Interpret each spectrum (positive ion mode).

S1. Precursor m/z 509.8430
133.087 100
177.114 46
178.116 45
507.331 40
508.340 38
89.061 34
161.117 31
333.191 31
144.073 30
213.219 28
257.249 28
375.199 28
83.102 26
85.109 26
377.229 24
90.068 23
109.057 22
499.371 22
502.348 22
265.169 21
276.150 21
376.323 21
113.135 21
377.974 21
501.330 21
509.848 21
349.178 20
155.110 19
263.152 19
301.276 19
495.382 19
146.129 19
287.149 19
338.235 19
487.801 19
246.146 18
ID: Small ions: 146.129 C6H16N3O+, 89.061 C4H9O2+. Commonly read as 89.061 (polyethylene glycol unit), though other structures fit. Formula: undetermined. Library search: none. Elutes at 6.5 min.

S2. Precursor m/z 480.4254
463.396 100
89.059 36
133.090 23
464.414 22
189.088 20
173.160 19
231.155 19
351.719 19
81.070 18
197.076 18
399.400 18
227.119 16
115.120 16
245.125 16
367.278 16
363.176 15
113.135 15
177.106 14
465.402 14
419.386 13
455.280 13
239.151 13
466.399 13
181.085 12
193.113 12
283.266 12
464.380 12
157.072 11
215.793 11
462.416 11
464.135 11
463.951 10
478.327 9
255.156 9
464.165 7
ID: Precursor loses NH3 to 463.396, H2O to 462.416. Small ions: 89.059 C4H9O2+. Commonly read as 89.059 (polyethylene glycol unit), though other structures fit. Formula: undetermined. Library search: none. Elutes at 8.0 min.

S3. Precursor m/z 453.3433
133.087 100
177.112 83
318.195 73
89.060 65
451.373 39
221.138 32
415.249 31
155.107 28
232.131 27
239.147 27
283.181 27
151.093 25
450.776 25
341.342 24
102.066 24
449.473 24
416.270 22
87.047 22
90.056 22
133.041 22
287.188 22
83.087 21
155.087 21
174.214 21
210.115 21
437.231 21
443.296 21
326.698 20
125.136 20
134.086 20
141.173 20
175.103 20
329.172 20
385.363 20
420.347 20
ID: Small ions: 90.056 C3H8NO2+, 89.060 C4H9O2+, 83.087 C6H11+. Commonly read as 89.060 (polyethylene glycol unit), though other structures fit. Formula: undetermined. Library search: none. Elutes at 8.4 min.

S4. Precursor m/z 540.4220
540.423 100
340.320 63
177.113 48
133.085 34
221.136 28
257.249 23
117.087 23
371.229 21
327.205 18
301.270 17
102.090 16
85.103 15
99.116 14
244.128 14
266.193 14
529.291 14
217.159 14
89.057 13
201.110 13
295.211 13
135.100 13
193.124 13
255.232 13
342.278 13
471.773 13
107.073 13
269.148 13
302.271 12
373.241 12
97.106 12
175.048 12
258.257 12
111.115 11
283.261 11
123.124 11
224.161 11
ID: Small ions: 135.100 C6H15O3+, 99.116 C7H15+. Formula: undetermined. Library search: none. Elutes at 6.6 min.

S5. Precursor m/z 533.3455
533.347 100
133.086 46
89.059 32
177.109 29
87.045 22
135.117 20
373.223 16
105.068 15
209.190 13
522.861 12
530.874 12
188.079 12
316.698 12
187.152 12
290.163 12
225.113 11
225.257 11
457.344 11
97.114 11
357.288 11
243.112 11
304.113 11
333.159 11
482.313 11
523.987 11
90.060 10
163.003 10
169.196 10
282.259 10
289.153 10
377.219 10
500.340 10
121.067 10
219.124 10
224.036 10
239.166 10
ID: Small ions: 169.196 C12H25+, 89.059 C4H9O2+, 87.045 C4H7O2+. Commonly read as 89.059 (polyethylene glycol unit), though other structures fit. Formula: undetermined. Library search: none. Elutes at 7.4 min.

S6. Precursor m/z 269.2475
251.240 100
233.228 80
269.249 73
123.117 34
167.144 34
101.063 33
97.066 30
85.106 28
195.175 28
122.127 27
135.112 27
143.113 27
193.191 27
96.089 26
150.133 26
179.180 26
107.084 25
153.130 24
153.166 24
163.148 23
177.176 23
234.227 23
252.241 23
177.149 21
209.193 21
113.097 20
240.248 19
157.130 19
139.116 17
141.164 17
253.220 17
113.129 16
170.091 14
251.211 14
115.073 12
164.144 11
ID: Tentative composition C17H33O2+. Some main peaks are unassigned, so the spectrum may be mixed. Elutes at 7.5 min.

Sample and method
Source: Homo sapiens
Mass spectrometer: maXis
Study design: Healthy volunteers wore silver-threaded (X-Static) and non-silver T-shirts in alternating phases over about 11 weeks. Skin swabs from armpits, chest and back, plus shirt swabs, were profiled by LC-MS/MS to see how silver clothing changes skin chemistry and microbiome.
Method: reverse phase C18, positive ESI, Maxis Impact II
Material: skin swab, lower back
Clinical group: healthy
Time: Week 9
Project: Lululemon clothes study
Tags: clothes, beauty
